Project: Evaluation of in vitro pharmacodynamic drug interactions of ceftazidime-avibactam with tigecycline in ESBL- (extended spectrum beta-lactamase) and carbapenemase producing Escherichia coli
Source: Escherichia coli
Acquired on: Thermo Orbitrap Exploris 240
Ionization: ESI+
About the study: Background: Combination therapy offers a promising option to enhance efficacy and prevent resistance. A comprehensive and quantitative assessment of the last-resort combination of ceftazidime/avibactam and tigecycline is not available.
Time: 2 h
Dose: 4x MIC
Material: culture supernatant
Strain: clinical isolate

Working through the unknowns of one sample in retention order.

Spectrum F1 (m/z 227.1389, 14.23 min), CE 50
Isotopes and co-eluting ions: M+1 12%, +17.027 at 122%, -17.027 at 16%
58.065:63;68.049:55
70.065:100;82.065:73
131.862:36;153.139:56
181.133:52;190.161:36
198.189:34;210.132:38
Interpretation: Ion C11H19N2O3+, likely [M+H]+ of C11H18N2O3; structure open. Class: Carboxylic acids and derivatives. Confidence 0.87.
Fragment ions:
  58.065 C3H8N+
  68.049 C4H6N+
  70.065 C4H8N+
  82.065 C5H8N+
  153.139 C9H17N2+ (loss of C2H2O3)
  181.133 C10H17N2O+ (loss of CH2O2)

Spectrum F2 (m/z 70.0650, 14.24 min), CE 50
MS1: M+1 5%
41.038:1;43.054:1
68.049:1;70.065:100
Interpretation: The ion is C4H8N+. Confidence 0.99.
Fragment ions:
  41.038 C3H5+ (loss of CH3N)
  43.054 C3H7+ (loss of HCN)
  70.065 C4H8N+ (precursor)

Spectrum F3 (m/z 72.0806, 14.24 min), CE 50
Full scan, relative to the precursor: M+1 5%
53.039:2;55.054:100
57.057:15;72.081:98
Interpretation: The ion is C4H10N+. May be an in-source fragment. Confidence 1.00.
Fragment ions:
  55.054 C4H7+ (loss of NH3)
  72.081 C4H10N+ (precursor)

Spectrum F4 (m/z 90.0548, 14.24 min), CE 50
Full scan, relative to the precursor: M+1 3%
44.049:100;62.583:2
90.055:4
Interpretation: The ion is C3H8NO2+. This scan alone may not settle the call. Confidence 0.98.
Chance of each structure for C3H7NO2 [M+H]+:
  Alanine, CC(N)C(=O)O 10%
  Sarcosine, CNCC(=O)O 5%
  beta-Alanine, NCCC(=O)O 4%
  Methylglycinate, COC(=O)CN 3%
  none of these 78%
Fragment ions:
  44.049 C2H6N+ (loss of CH2O2)
  90.055 C3H8NO2+ (precursor)

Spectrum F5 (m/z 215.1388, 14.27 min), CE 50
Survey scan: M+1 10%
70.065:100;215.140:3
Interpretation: Likely H-Pro-Val-OH, CC(C)C(NC(=O)C1CCCN1)C(=O)O or a close isomer (C10H18N2O3, [M+H]+). Confidence 0.78.
Chance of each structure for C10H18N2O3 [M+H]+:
  H-Pro-Val-OH, CC(C)C(NC(=O)C1CCCN1)C(=O)O 78%
  none of these 22%
Fragment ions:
  70.065 C4H8N+
  215.140 C10H19N2O3+ (precursor)

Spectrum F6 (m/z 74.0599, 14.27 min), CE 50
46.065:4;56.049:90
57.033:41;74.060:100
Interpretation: The ion is C3H8NO+. May be an in-source fragment. Confidence 1.00.
Fragment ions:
  46.065 C2H8N+ (loss of CO)
  56.049 C3H6N+ (loss of H2O)
  57.033 C3H5O+ (loss of NH3)
  74.060 C3H8NO+ (precursor)

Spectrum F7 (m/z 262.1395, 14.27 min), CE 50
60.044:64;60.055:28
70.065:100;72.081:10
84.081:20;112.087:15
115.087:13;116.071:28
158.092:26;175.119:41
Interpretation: Ion C10H20N3O5+, likely [M+H]+ of C10H19N3O5; structure open. Class: Carboxylic acids and derivatives. Confidence 0.80. The spectrum may be mixed.
Fragment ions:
  60.044 C2H6NO+
  70.065 C4H8N+
  72.081 C4H10N+
  84.081 C5H10N+
  112.087 C5H10N3+
  115.087 C5H11N2O+
  116.071 C5H10NO2+
  158.092 C6H12N3O2+

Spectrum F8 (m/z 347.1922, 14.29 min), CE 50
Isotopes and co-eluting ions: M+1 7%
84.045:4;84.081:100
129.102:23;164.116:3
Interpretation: Ion C14H27N4O6+, likely [M+H]+ of C14H26N4O6; structure open. Confidence 0.99.
Chance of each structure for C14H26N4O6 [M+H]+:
  Lys-Glu-Ala, CC(NC(=O)C(CCC(=O)O)NC(=O)C(N)CCCCN)C(=O)O 27%
  Glu-Lys-Ala, CC(NC(=O)C(CCCCN)NC(=O)C(N)CCC(=O)O)C(=O)O 6%
  none of these 67%
Fragment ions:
  84.045 C4H6NO+
  84.081 C5H10N+
  129.102 C6H13N2O+

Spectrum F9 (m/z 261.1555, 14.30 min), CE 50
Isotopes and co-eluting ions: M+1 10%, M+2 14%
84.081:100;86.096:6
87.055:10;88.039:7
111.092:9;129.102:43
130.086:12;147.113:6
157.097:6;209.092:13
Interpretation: Tentatively Asparaginyl-Lysine, NCCCCC(NC(=O)C(N)CC(N)=O)C(=O)O or a related isomer (C10H20N4O4, [M+H]+). Class: Carboxylic acids and derivatives. Confidence 0.66.
Chance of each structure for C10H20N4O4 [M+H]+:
  Asparaginyl-Lysine, NCCCCC(NC(=O)C(N)CC(N)=O)C(=O)O 66%
  none of these 34%
Fragment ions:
  84.081 C5H10N+
  86.096 C5H12N+
  87.055 C3H7N2O+
  88.039 C3H6NO2+
  111.092 C6H11N2+
  129.102 C6H13N2O+
  130.086 C6H12NO2+
  147.113 C6H15N2O2+
  157.097 C7H13N2O2+

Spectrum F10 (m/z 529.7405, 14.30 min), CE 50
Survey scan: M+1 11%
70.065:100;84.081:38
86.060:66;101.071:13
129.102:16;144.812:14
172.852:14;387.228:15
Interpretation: By mass alone: 129.102 C6H13N2O+, 101.071 C4H9N2O+, 86.060 C4H8NO+, 84.081 C5H10N+, 70.065 C4H8N+.

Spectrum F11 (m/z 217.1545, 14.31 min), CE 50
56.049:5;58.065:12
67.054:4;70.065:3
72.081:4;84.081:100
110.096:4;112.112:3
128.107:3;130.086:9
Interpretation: Tentatively N2-acetyl,N6,N6-dimethyllysine, CC(=O)NC(CCCCN(C)C)C(=O)O (C10H20N2O3, [M+H]+). Confidence 0.67. The spectrum may be mixed.
Chance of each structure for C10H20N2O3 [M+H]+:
  N2-acetyl,N6,N6-dimethyllysine, CC(=O)NC(CCCCN(C)C)C(=O)O 67%
  none of these 33%
Fragment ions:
  56.049 C3H6N+
  58.065 C3H8N+
  84.081 C5H10N+
  110.096 C7H12N+
  130.086 C6H12NO2+ (loss of C4H9NO)

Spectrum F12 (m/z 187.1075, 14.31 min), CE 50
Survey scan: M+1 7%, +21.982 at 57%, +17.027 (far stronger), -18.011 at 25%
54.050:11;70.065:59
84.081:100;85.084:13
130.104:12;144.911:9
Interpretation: Ion C8H15N2O3+, likely [M+H]+ of C8H14N2O3; structure open. Confidence 0.83.
Fragment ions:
  70.065 C4H8N+
  84.081 C5H10N+

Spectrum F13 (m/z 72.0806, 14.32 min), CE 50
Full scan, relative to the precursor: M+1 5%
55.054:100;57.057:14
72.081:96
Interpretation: The ion is C4H10N+. May be an in-source fragment. Confidence 1.00.
Fragment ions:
  55.054 C4H7+ (loss of NH3)
  72.081 C4H10N+ (precursor)

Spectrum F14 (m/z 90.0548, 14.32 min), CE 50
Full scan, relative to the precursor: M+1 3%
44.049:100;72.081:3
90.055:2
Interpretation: Tentatively Alanine, CC(N)C(=O)O (C3H7NO2, [M+H]+). Class: Carboxylic acids and derivatives. Confidence 0.51.
Chance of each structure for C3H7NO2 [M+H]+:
  Alanine, CC(N)C(=O)O 51%
  Sarcosine, CNCC(=O)O 13%
  none of these 36%
Fragment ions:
  44.049 C2H6N+ (loss of CH2O2)
  90.055 C3H8NO2+ (precursor)

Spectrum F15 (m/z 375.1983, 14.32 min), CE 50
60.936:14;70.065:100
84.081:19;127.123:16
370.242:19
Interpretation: By mass alone: 84.081 C5H10N+, 70.065 C4H8N+.
